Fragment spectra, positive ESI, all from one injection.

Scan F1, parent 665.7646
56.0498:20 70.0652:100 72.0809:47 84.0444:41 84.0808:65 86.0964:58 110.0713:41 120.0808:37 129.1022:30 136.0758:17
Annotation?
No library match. Formula: undetermined. Low-mass fragments fit 86.0964 C5H12N+, 84.0808 C5H10N+, 70.0652 C4H8N+. Commonly read as 84.0808 (lysine or pipecolate immonium), 70.0652 (proline immonium), though other structures fit. It comes off at 148 s.

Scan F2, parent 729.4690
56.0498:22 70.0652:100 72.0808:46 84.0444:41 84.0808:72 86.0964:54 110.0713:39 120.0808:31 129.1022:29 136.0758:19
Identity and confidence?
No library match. Candidate ion formulas, none certain: C41H65N2O9+ 0.18. Low-mass fragments fit 86.0964 C5H12N+, 84.0808 C5H10N+, 70.0652 C4H8N+. Commonly read as 86.0964 (leucine or isoleucine immonium), 84.0808 (lysine or pipecolate immonium), 70.0652 (proline immonium), though other structures fit. It comes off at 149 s.

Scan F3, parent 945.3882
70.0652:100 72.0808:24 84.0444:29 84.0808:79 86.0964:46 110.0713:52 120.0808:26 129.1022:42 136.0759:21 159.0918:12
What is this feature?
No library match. Formula: undetermined. Low-mass fragments fit 110.0713 C5H8N3+, 84.0808 C5H10N+, 70.0652 C4H8N+. Commonly read as 110.0713 (histidine immonium), 84.0808 (lysine or pipecolate immonium), 70.0652 (proline immonium), though other structures fit. It comes off at 149 s.

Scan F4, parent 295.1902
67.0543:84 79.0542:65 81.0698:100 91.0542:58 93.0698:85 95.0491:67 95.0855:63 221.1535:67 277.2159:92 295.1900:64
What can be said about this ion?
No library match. Formula: undetermined. Low-mass fragments fit 93.0698 C7H9+, 81.0698 C6H9+, 67.0543 C5H7+. It comes off at 159 s.

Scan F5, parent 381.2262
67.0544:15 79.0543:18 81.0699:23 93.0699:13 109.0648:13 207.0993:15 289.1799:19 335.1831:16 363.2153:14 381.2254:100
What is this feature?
Assigned ions: 289.1799 C18H25O3+, 109.0648 C7H9O+, 93.0699 C7H9+, 81.0699 C6H9+, 79.0543 C6H7+, 67.0544 C5H7+. Best ion formula, uncertain: C21H33O6+. Estimated probability 0.78. It comes off at 160 s.

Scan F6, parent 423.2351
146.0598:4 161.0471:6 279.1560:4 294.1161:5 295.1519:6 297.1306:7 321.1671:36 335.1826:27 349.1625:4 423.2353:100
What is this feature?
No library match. Formula: undetermined. It comes off at 163 s.

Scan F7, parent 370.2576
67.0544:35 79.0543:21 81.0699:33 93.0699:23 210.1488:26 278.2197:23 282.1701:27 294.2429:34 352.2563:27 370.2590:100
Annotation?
Best ion formula, uncertain: C20H36NO5+. Estimated probability 0.72. It comes off at 173 s.

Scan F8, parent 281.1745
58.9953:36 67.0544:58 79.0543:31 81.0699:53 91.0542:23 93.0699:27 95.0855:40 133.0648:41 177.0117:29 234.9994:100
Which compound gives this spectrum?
Ion formula C16H25O4+; adduct and structure open. Estimated probability 0.98. It comes off at 177 s.
Possible structures for C16H24O4 [M+H]+ (probability): CC1CCCC=CC2CC(O)CC2C(O)C=CC(=O)O1 0.11 | none of these 0.89

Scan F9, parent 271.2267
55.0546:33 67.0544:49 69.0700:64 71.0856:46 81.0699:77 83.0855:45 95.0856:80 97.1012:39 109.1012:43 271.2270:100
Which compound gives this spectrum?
Ion formula C16H31O3+; adduct and structure open. Class: Fatty Acyls. Estimated probability 1.00. It comes off at 178 s.

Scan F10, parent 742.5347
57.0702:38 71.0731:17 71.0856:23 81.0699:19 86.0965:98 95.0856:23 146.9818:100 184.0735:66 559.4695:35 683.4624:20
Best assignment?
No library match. Candidate ion formulas, none certain: C39H78NNaO8P+ 0.36. Mass differences fit C3H9N to 683.4624. Low-mass fragments fit 95.0856 C7H11+, 86.0965 C5H12N+, 57.0702 C4H9+. It comes off at 200 s.

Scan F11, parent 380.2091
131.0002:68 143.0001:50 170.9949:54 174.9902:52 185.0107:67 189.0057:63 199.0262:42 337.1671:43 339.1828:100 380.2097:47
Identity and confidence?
Likely metal adduct ion. Estimated probability 0.87. It comes off at 201 s.

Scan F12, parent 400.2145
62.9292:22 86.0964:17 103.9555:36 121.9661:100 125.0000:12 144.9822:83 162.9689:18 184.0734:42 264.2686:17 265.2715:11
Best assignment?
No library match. Formula: undetermined. Low-mass fragments fit 86.0964 C5H12N+. It comes off at 203 s.

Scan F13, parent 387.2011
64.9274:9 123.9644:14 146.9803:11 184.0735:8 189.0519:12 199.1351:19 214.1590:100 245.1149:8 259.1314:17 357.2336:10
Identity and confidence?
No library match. Formula: undetermined. It comes off at 204 s.

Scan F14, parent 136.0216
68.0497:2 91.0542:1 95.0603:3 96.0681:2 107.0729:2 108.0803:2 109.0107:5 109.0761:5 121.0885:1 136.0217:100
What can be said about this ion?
Best ion formula, uncertain: C7H6NS+. The call may need more than this one scan. It comes off at 215 s.

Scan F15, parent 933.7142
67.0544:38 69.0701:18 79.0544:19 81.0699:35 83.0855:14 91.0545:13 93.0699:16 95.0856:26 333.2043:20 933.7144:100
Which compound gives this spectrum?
Best ion formula, uncertain: C57H98NaO8+. It comes off at 244 s.

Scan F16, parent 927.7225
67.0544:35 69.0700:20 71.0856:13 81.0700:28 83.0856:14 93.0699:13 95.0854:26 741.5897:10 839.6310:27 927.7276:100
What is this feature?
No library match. Formula: undetermined. Low-mass fragments fit 95.0854 C7H11+, 81.0700 C6H9+, 67.0544 C5H7+. It comes off at 246 s.

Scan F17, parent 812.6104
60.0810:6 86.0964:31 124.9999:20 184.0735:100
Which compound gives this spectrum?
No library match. Formula: undetermined. Low-mass fragments fit 86.0964 C5H12N+, 60.0810 C3H10N+. It comes off at 249 s.

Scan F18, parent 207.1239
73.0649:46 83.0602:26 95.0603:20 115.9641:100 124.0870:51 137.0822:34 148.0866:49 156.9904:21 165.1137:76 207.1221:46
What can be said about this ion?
Peaks explained: 165.1137 C8H13N4+, 148.0866 C8H10N3+, 124.0870 C6H10N3+. Best ion formula, uncertain: C10H15N4O+. Estimated probability 0.72. It comes off at 259 s.

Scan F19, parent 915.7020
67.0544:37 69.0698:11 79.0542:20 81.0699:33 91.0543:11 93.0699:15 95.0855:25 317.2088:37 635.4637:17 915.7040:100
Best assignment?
C57H96NaO7+; most likely C57H96O7 as [M+Na]+. No structure assigned. Estimated probability 0.80. It comes off at 263 s.

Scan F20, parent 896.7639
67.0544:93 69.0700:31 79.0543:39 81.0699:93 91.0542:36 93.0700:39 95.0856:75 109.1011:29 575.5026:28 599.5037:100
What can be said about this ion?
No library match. Formula: undetermined. Low-mass fragments fit 95.0856 C7H11+, 81.0699 C6H9+, 67.0544 C5H7+. It comes off at 264 s.

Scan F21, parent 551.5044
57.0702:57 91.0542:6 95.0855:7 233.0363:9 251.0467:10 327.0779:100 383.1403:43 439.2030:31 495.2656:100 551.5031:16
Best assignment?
Best ion formula, uncertain: C35H67O4+. A better scan would help confirm this. Some main peaks are unassigned, so the spectrum may be mixed. It comes off at 280 s.

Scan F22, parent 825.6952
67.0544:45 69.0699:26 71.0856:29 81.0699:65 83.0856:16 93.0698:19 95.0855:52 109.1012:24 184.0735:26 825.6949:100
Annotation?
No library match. Formula: undetermined. Low-mass fragments fit 95.0855 C7H11+, 81.0699 C6H9+, 67.0544 C5H7+. It comes off at 285 s.

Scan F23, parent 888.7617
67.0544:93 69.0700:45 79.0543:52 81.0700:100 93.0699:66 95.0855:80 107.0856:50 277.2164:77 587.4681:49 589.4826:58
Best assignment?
Best ion formula, uncertain: C55H102NO7+. It comes off at 295 s.

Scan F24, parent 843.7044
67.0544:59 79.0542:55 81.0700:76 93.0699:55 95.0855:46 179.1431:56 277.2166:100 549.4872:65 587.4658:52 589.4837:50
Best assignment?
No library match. Formula: undetermined. Low-mass fragments fit 81.0700 C6H9+, 79.0542 C6H7+, 67.0544 C5H7+. It comes off at 299 s.

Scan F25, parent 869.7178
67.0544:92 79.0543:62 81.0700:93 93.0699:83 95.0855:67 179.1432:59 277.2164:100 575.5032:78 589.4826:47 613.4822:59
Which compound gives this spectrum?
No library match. Formula: undetermined. Low-mass fragments fit 93.0699 C7H9+, 81.0700 C6H9+, 67.0544 C5H7+. It comes off at 306 s.

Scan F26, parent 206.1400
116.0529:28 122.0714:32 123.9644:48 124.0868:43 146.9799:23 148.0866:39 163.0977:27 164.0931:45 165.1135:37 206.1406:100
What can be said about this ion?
Best ion formula, uncertain: C10H16N5+. Estimated probability 0.87. It comes off at 326 s.

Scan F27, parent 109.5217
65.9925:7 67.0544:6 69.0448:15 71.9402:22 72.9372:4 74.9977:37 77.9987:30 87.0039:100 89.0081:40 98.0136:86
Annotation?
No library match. Formula: undetermined. It comes off at 339 s.

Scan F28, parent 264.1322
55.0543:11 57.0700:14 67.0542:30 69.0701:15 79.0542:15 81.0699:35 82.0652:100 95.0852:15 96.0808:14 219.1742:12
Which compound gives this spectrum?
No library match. Formula: undetermined. Low-mass fragments fit 82.0652 C5H8N+, 81.0699 C6H9+, 67.0542 C5H7+. It comes off at 346 s.

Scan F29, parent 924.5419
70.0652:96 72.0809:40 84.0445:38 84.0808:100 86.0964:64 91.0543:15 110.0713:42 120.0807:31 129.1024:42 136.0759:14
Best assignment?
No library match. Formula: undetermined. Low-mass fragments fit 86.0964 C5H12N+, 84.0808 C5H10N+, 70.0652 C4H8N+. Commonly read as 86.0964 (leucine or isoleucine immonium), 84.0808 (lysine or pipecolate immonium), 70.0652 (proline immonium), though other structures fit. It comes off at 351 s.

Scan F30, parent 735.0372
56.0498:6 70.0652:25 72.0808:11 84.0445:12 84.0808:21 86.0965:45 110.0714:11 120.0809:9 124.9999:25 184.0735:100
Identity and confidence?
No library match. Formula: undetermined. Low-mass fragments fit 86.0965 C5H12N+, 84.0808 C5H10N+, 70.0652 C4H8N+. Commonly read as 84.0808 (lysine or pipecolate immonium), 70.0652 (proline immonium), though other structures fit. It comes off at 354 s.

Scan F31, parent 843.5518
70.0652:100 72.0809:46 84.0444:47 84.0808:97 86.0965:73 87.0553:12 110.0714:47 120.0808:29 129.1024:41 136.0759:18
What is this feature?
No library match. Formula: undetermined. Low-mass fragments fit 86.0965 C5H12N+, 84.0808 C5H10N+, 70.0652 C4H8N+. Commonly read as 84.0808 (lysine or pipecolate immonium), 70.0652 (proline immonium), though other structures fit. It comes off at 355 s.

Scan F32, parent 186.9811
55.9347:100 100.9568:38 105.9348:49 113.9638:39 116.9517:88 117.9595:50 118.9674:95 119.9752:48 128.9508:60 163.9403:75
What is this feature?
Likely inorganic or metal-containing ion. Estimated probability 0.80. It comes off at 361 s.

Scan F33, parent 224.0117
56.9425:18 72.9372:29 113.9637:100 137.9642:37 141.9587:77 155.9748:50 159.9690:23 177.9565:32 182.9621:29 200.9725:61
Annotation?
Likely inorganic or metal-containing ion. Estimated probability 0.80. It comes off at 361 s.

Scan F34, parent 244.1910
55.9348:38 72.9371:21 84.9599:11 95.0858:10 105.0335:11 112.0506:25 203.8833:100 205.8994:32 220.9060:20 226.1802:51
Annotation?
Best ion formula, uncertain: C13H26NO3+. A better scan would help confirm this. Some main peaks are unassigned, so the spectrum may be mixed. It comes off at 403 s.

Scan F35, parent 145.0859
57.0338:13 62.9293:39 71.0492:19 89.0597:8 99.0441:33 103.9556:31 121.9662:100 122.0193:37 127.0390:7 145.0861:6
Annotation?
Ion formula C7H13O3+; adduct and structure open. A better scan would help confirm this. Some main peaks are unassigned, so the spectrum may be mixed. It comes off at 413 s.

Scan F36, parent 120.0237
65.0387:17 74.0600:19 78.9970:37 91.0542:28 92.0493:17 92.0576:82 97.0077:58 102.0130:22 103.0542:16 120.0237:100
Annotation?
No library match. Formula: undetermined. Mass differences fit H2O to 102.0130. It comes off at 450 s.

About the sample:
Sample origin: Mus musculus
Mass spectrometer: Q Exactive
Preparation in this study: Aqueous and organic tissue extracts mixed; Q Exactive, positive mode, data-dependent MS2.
Method: Q Exactive, positive mode, ddMS2
Extract: aqueous and organic extracts mixed
Material: oesophagus tissue
Title: Mice GIMap Oesophagus Positive
